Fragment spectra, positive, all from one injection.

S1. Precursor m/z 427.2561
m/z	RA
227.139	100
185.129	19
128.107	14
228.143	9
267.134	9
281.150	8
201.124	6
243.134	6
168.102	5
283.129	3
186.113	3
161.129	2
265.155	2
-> Fragments: 281.150 C14H21N2O4+, 267.134 C13H19N2O4+, 227.139 C11H19N2O3+, 201.124 C9H17N2O3+, 185.129 C9H17N2O2+, 128.107 C7H14NO+. Best ion formula, uncertain: C20H35N4O6+. RT 2.7 min.

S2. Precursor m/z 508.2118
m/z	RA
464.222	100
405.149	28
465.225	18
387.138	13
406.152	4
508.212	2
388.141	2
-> Mass differences fit CO2 to 464.222. Ranked ion formulas (unconfirmed): C24H34N3O7S+, score 0.17. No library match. RT 2.7 min.

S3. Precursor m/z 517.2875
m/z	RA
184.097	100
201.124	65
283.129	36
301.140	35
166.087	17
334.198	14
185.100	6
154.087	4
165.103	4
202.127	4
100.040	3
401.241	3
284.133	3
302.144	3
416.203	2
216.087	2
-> Main product ions: 201.124 C9H17N2O3+, 184.097 C9H14NO3+. Ion C23H41N4O9+, likely [M+H]+ of C23H40N4O9; structure open. RT 2.7 min.

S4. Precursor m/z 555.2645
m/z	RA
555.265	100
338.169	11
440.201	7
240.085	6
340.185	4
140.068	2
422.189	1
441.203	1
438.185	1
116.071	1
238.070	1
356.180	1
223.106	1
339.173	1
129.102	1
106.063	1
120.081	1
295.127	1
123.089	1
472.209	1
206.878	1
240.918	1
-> Fragments with one fitting formula: 129.102 C6H13N2O+, 120.081 C8H10N+, 116.071 C5H10NO2+. Formula: undetermined. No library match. RT 2.7 min.

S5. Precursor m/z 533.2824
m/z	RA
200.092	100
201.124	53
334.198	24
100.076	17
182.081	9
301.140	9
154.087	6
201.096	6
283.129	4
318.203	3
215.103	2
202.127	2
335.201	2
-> Fragments with one fitting formula: 154.087 C8H12NO2+, 100.076 C5H10NO+. Formula: undetermined. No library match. RT 2.7 min.

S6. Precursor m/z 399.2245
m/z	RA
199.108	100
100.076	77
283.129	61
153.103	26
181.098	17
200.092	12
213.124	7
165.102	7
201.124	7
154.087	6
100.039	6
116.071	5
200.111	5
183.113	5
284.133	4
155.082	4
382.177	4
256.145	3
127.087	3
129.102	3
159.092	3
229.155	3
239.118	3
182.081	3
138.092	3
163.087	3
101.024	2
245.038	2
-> Fragments with one fitting formula: 165.102 C9H13N2O+, 154.087 C8H12NO2+, 153.103 C8H13N2O+, 100.076 C5H10NO+, 100.039 C4H6NO2+. Ranked ion formulas (unconfirmed): C18H31N4O6+, score 0.38. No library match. RT 2.7 min.

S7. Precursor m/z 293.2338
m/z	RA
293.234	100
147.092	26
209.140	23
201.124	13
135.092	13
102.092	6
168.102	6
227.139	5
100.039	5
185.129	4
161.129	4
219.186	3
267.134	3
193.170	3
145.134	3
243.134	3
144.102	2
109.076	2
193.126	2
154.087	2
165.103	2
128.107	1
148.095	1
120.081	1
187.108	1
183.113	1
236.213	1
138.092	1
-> Fragments with one fitting formula: 147.092 C9H11N2+, 145.134 C7H17N2O+, 135.092 C8H11N2+, 109.076 C6H9N2+, 102.092 C5H12NO+. Formula: undetermined. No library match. RT 2.7 min.

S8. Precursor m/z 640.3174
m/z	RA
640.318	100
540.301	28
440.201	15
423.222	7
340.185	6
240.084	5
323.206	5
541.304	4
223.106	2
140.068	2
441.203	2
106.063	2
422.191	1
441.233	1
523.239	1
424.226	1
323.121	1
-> Fragment formulas: 540.301 C23H43N5NaO8+, 440.201 C18H31N3NaO8+, 340.185 C14H27N3NaO5+, 240.084 C9H15NNaO5+, 223.106 C9H16N2NaO3+, 140.068 C5H11NNaO2+. Ion C27H47N5NaO11+, likely [M+Na]+ of C27H47N5O11; structure open. Class: Fatty Acyls. RT 2.8 min.

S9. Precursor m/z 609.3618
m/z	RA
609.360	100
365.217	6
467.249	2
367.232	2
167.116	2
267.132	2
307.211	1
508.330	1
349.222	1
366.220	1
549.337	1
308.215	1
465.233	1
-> Fragment formulas: 549.337 C25H46N6NaO6+, 467.249 C20H36N4NaO7+, 465.233 C20H34N4NaO7+, 267.132 C11H20N2NaO4+, 167.116 C7H16N2NaO+. [M+Na]+ of C27H50N6O8; a weak lead is CC(=O)NCCCCCNC(=O)CCC(=O)N(O)CCCCCNC(=O)CCC(=O)N(O)CCCCCNC(C)=O or something close to it. Class: Fatty Acyls. RT 2.8 min.
Possible structures for C27H50N6O8 [M+Na]+ (probability): CC(=O)NCCCCCNC(=O)CCC(=O)N(O)CCCCCNC(=O)CCC(=O)N(O)CCCCCNC(C)=O (0.38); CC(=O)NCCCCCNC(=O)CCC(=O)NCCCCCN(O)C(=O)CCC(=O)NCCCCCN(O)C(C)=O (0.09); not listed (0.53)

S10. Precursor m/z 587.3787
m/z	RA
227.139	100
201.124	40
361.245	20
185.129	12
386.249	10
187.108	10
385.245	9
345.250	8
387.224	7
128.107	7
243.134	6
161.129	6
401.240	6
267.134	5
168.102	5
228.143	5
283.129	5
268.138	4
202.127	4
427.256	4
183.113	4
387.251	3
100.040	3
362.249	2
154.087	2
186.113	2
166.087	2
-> [M+H]+ of C27H50N6O8; best candidate, uncertain: CC(=O)NCCCCCNC(=O)CCC(=O)N(O)CCCCCNC(=O)CCC(=O)N(O)CCCCCNC(C)=O. Class: Fatty Acyls. RT 2.8 min.
Possible structures for C27H50N6O8 [M+H]+ (probability): CC(=O)NCCCCCNC(=O)CCC(=O)N(O)CCCCCNC(=O)CCC(=O)N(O)CCCCCNC(C)=O (0.57); CC(=O)NCCCCCNC(=O)CCC(=O)NCCCCCN(O)C(=O)CCC(=O)NCCCCCN(O)C(C)=O (0.12); not listed (0.31)

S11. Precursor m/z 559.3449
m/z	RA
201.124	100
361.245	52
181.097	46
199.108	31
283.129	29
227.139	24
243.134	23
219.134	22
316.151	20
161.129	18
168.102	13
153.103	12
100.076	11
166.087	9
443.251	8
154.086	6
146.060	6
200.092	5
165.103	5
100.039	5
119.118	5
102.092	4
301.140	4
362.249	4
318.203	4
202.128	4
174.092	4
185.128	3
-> Main product ions: 361.245 C16H33N4O5+, 201.124 C9H17N2O3+, 181.097 C9H13N2O2+. [M+H]+ of C25H46N6O8; a weak lead is CC(=O)N(O)CCCCCNC(=O)CCC(=O)N(O)CC=CCCNC(=O)CCC(=O)N(O)CCCCCN or something close to it. RT 2.8 min.

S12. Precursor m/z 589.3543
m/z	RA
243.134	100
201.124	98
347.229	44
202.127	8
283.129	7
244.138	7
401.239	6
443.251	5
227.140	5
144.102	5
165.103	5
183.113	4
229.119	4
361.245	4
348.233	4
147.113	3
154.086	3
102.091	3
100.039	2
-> Peaks explained: 401.239 C18H33N4O6+, 347.229 C15H31N4O5+, 243.134 C11H19N2O4+, 201.124 C9H17N2O3+. [M+H]+ of C26H48N6O9; a weak lead is CC(=O)N(O)CCCCCNC(=O)CCC(=O)N(O)CCCCCNC(=O)CCC(=O)N(O)CCCCCNC=O or something close to it. Class: Fatty Acyls. RT 2.8 min.
Possible structures for C26H48N6O9 [M+H]+ (probability): CC(=O)N(O)CCCCCNC(=O)CCC(=O)N(O)CCCCCNC(=O)CCC(=O)N(O)CCCCCNC=O (0.15); CC(=O)NCCCCN(O)C(=O)CCC(=O)NCCCCCN(O)C(=O)CCC(=O)NCCCCCN(O)C(C)=O (in silico) (0.04); CC(=O)N(O)CCCCCNC(=O)CCC(=O)N(O)CCCCCNC(=O)CCC(=O)NCCCCC(N)C(=O)O (in silico) (0.03); not listed (0.78)

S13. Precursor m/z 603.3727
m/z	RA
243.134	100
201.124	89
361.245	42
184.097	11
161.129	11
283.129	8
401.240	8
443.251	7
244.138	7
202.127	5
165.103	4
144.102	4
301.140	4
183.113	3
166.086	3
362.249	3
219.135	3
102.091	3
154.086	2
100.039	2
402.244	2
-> Fragment formulas: 361.245 C16H33N4O5+, 283.129 C13H19N2O5+, 243.134 C11H19N2O4+, 201.124 C9H17N2O3+, 184.097 C9H14NO3+, 161.129 C7H17N2O2+. Likely CC(=O)NCCCCCN(O)C(=O)CCC(=O)NCCCCCN(O)C(=O)CCC(=O)NCCCCCN(O)C(C)=O or a close isomer (C27H50N6O9, [M+H]+). Class: Fatty Acyls. RT 2.8 min.
Possible structures for C27H50N6O9 [M+H]+ (probability): CC(=O)NCCCCCN(O)C(=O)CCC(=O)NCCCCCN(O)C(=O)CCC(=O)NCCCCCN(O)C(C)=O (0.19); not listed (0.81)

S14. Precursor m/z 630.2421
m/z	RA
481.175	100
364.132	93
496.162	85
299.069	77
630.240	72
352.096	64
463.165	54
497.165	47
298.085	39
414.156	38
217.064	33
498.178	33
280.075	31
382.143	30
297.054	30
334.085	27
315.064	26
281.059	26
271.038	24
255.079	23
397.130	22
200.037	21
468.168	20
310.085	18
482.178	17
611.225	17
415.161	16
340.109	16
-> Ranked ion formulas (unconfirmed): C27H41N3O12P+, score 0.51; C32H37N3NaO9+, score 0.09. Top candidate: [M+H]+ of C27H40N3O12P. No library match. RT 2.9 min.

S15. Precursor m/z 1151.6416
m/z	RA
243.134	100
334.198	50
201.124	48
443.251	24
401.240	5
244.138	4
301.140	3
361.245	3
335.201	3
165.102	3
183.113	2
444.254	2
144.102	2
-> [2M+H]+ of C25H45N5O10; best candidate, uncertain: MFO-1, CC(=O)N(O)CCCCCNC(=O)CCC(=O)N(O)CCCCCNC(=O)CCC(=O)N(O)CCCCC(=O)O. Another ion of the same compound would help confirm this. RT 2.9 min.

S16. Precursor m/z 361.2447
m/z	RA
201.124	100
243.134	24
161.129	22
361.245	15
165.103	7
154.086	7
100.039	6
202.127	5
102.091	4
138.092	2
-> Main product ions: 243.134 C11H19N2O4+, 201.124 C9H17N2O3+, 161.129 C7H17N2O2+. [M+H]+ of C16H32N4O5; best candidate, uncertain: CC(=O)N(O)CCCCCNC(=O)CCC(=O)N(O)CCCCCN. Class: Fatty Acyls. RT 2.9 min.
Possible structures for C16H32N4O5 [M+H]+ (probability): CC(=O)N(O)CCCCCNC(=O)CCC(=O)N(O)CCCCCN (0.59); not listed (0.41)

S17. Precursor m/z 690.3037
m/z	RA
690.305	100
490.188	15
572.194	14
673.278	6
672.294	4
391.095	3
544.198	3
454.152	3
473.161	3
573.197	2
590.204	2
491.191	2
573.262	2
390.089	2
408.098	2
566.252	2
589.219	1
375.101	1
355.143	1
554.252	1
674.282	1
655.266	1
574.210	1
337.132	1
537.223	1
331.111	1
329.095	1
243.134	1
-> Mass differences fit NH3 to 673.278, H2O to 672.294. Formula: undetermined. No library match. RT 2.9 min.

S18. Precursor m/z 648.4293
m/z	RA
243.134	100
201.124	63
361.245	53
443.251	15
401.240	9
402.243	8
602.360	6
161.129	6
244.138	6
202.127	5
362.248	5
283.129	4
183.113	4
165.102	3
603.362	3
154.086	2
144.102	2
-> Fragment formulas: 443.251 C20H35N4O7+, 361.245 C16H33N4O5+, 243.134 C11H19N2O4+, 201.124 C9H17N2O3+. [M+NH4]+ of C29H54N6O9; best candidate, uncertain: CC(=O)N(O)CCCCCNC(=O)CCC(=O)N(O)CCCCCNC(=O)CCC(=O)N(O)CCCCCNC(=O)C(C)C. RT 2.9 min.
Possible structures for C29H54N6O9 [M+NH4]+ (probability): CC(=O)N(O)CCCCCNC(=O)CCC(=O)N(O)CCCCCNC(=O)CCC(=O)N(O)CCCCCNC(=O)C(C)C (0.52); CCCC(=O)NCCCCCN(O)C(=O)CCC(=O)NCCCCCN(O)C(=O)CCC(=O)NCCCCCN(O)C(C)=O (0.15); not listed (0.33)

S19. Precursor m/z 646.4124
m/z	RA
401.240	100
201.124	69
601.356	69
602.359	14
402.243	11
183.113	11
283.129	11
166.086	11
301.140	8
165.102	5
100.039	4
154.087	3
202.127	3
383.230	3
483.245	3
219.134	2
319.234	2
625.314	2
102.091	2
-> Mass differences fit C2H7N to 601.356. Fragment formulas: 401.240 C18H33N4O6+, 201.124 C9H17N2O3+. Ion C29H56N7O9+, likely [M+H]+ of C29H55N7O9; structure open. RT 2.9 min.

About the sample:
Source: Streptomyces sp.
MS platform: Q Exactive
Medium: ISP-2 agar
Material: culture extract
Extract: methanol
Time: 14 days
Method: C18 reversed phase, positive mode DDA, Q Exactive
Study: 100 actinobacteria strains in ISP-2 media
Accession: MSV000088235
